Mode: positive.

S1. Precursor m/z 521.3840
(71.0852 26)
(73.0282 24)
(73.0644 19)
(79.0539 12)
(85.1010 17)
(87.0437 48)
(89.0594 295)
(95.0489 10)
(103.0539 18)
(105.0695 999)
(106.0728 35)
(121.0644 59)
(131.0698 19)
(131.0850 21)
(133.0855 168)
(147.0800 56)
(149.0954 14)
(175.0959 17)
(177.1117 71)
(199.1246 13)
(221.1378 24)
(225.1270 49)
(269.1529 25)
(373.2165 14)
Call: Likely multiply charged ion. This ion alone may not settle the call. Estimated probability 0.90. The spectrum may be mixed. Eluted at 112 s. Energy setting: 35.

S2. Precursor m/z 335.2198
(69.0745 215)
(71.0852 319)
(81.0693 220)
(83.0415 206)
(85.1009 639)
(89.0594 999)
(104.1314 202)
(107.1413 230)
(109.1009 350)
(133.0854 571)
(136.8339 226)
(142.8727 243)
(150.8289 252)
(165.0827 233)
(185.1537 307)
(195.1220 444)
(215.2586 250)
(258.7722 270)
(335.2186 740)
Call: Ion formula probably C20H31O4+. This scan alone may not settle the call. Estimated probability 0.90. The spectrum may be mixed. Eluted at 106 s. Energy setting: 35.

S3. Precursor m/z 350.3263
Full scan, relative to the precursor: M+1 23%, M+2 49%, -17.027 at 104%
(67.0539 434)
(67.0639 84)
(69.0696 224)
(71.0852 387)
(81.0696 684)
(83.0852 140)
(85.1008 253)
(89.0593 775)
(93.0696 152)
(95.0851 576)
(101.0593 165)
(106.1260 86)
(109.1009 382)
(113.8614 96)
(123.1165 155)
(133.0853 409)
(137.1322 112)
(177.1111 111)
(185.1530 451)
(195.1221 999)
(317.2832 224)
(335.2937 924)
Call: C19H44NO4+; most likely C19H40O4 as [M+NH4]+. No structure assigned. This ion alone may not settle the call. Estimated probability 0.81. Eluted at 106 s. Energy setting: 35.

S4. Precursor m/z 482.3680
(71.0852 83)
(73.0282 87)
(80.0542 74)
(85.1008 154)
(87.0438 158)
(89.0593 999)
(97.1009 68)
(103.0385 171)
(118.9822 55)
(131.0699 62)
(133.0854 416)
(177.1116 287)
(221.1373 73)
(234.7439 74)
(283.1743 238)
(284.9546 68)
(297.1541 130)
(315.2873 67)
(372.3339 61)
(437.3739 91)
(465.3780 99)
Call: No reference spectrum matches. No confident formula. The spectrum may be mixed. Eluted at 111 s. Energy setting: 35.

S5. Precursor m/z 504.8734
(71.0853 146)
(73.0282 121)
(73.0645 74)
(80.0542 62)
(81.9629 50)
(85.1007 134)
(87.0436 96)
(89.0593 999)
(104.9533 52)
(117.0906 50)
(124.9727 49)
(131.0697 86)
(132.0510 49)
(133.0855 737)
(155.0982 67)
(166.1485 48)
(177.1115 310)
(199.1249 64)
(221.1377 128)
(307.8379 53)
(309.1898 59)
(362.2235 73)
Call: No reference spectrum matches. No confident formula. Eluted at 110 s. Energy setting: 35.

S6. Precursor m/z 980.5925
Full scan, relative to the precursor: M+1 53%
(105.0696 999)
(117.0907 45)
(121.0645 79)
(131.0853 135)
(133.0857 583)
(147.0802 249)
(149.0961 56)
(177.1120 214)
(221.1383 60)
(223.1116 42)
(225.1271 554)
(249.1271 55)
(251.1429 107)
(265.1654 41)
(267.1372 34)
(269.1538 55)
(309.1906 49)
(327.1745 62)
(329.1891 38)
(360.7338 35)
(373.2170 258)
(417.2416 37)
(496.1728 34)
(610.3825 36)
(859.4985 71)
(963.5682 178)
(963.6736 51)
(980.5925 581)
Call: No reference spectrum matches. No confident formula. Eluted at 111 s. Energy setting: 35.

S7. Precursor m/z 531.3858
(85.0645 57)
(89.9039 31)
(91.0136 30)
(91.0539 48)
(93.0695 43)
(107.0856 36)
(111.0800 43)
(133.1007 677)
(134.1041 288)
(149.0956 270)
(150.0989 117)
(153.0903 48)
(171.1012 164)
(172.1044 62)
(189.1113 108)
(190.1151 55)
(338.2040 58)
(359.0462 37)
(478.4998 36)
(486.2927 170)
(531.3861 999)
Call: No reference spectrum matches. No confident formula. The spectrum may be mixed. Eluted at 106 s. Energy setting: 35.

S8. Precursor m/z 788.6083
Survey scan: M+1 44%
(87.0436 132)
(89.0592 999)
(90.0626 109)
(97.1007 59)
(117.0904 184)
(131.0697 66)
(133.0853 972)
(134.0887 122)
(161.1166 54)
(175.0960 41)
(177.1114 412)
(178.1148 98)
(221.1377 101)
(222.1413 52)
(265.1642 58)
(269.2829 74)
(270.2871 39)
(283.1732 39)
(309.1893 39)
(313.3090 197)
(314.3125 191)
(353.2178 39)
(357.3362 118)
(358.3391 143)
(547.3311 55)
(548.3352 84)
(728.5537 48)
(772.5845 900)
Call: Tentatively CCCCCCCCCCCCCCCCOCCOCCOCCOCCOCCOCCOCCOCCOCCOCCOCCOCCO or a related isomer (C40H82O13, [M+NH4]+). Estimated probability 0.51. Eluted at 107 s. Energy setting: 35.
Ranked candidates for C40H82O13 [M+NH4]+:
  CCCCCCCCCCCCCCCCOCCOCCOCCOCCOCCOCCOCCOCCOCCOCCOCCOCCO, p=33%
  CCCCCCCCC(CCCCCC)COCCOCCOCCOCCOCCOCCOCCOCCOCCOCCOCCOCCO, p=5%
  CCCCCCCCCCCCC(CC)COCCOCCOCCOCCOCCOCCOCCOCCOCCOCCOCCOCCO, p=4%
  other, p=58%

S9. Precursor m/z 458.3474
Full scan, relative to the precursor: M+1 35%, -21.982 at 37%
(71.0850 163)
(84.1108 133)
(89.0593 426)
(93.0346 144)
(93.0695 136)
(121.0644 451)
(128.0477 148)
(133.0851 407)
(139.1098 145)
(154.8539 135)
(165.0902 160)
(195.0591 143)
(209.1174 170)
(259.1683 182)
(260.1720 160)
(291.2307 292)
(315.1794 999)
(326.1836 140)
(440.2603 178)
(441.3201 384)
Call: Main product ions: 441.3201 C25H45O6+, 315.1794 C16H27O6+, 121.0644 C8H9O+. Tentatively CCCCCCC(C)(C)c1ccc(OCCOCCOCCOCCOCCO)cc1 or a related isomer (C25H44O6, [M+NH4]+). Estimated probability 0.52. Eluted at 107 s. Energy setting: 35.
Ranked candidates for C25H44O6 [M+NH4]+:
  CCCCCCC(C)(C)c1ccc(OCCOCCOCCOCCOCCO)cc1, p=40%
  CCCCCCCCCc1ccc(OCCOCCOCCOCCOCCO)cc1, p=12%
  CCC(C)CCC(CC)c1ccc(OCCOCCOCCOCCOCCO)cc1, p=3%
  other, p=45%

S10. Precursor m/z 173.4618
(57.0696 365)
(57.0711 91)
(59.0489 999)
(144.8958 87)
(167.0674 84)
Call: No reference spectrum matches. No confident formula. Eluted at 108 s. Energy setting: 35.

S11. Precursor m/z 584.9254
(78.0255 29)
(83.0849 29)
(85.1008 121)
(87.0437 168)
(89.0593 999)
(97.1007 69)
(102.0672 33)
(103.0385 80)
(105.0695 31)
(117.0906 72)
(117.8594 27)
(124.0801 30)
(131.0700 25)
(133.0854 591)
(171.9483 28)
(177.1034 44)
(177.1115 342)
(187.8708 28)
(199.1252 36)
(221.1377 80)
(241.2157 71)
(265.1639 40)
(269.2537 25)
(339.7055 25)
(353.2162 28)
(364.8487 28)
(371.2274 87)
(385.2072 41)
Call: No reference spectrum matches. No confident formula. Eluted at 110 s. Energy setting: 35.

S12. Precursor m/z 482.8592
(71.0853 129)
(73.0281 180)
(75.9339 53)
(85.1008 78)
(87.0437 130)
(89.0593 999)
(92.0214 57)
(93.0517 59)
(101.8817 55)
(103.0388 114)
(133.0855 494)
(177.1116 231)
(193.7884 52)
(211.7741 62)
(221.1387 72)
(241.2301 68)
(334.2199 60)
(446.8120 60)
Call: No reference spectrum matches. No confident formula. The spectrum may be mixed. Eluted at 110 s. Energy setting: 35.

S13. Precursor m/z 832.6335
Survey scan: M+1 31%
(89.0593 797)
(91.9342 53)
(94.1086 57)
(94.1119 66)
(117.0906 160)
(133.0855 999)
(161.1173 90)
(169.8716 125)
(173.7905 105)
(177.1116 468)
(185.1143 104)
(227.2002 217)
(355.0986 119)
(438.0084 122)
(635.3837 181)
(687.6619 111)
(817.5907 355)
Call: Ion formula probably C42H90NO14+. Estimated probability 0.53. Eluted at 111 s. Energy setting: 35.
Ranked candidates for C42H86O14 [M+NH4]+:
  CCCCCCCCCCCCCCCCOCCOCCOCCOCCOCCOCCOCCOCCOCCOCCOCCOCCOCCO, p=17%
  other, p=83%

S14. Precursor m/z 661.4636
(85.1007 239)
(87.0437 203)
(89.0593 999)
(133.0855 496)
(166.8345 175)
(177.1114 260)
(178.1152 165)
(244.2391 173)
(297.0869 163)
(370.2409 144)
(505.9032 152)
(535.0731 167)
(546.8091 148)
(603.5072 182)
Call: Ion formula probably C37H66NaO8+. This ion alone may not settle the call. Estimated probability 0.54. Eluted at 107 s. Energy setting: 35.

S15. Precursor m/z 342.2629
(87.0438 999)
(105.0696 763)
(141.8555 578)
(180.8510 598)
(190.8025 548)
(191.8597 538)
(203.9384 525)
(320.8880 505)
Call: Fragment formulas: 105.0696 C8H9+, 87.0438 C4H7O2+. Ion formula probably C19H36NO4+. Some main peaks are unassigned, so the spectrum may be mixed. Eluted at 109 s. Energy setting: 35.

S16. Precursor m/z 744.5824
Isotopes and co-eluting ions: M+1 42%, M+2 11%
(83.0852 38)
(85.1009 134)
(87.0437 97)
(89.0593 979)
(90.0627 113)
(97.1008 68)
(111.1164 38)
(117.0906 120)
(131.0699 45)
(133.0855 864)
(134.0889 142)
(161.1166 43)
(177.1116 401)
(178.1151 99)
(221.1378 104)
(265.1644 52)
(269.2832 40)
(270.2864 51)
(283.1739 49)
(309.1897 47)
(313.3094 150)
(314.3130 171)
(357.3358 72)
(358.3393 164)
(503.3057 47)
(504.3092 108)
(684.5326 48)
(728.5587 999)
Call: Ion formula C38H82NO12+; adduct and structure open. Estimated probability 0.93. Eluted at 107 s. Energy setting: 35.

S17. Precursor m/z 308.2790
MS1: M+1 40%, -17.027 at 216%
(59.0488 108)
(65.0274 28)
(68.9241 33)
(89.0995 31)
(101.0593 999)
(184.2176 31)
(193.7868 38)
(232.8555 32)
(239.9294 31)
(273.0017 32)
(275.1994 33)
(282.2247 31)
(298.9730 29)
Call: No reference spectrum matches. No confident formula. Eluted at 108 s. Energy setting: 35.

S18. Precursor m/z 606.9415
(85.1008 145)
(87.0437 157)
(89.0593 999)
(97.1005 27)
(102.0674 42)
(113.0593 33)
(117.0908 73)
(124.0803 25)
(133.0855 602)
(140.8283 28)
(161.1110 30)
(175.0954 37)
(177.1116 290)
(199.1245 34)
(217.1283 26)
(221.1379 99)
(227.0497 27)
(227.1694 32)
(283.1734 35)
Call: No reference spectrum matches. No confident formula. The spectrum may be mixed. Eluted at 110 s. Energy setting: 35.

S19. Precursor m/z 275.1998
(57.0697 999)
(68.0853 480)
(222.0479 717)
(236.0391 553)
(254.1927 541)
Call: Ion formula probably C18H27O2+. Some main peaks are unassigned, so the spectrum may be mixed. Eluted at 108 s. Energy setting: 35.

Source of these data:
Species: Homo sapiens
MS platform: Obitrap ID-X Tribrid
Material: tibial bone
Decomposition stage: Skeletonised
Method: HILIC, positive ESI, metabolomics
Time: 219 days post-mortem
Clinical group: deceased body donor
Dataset: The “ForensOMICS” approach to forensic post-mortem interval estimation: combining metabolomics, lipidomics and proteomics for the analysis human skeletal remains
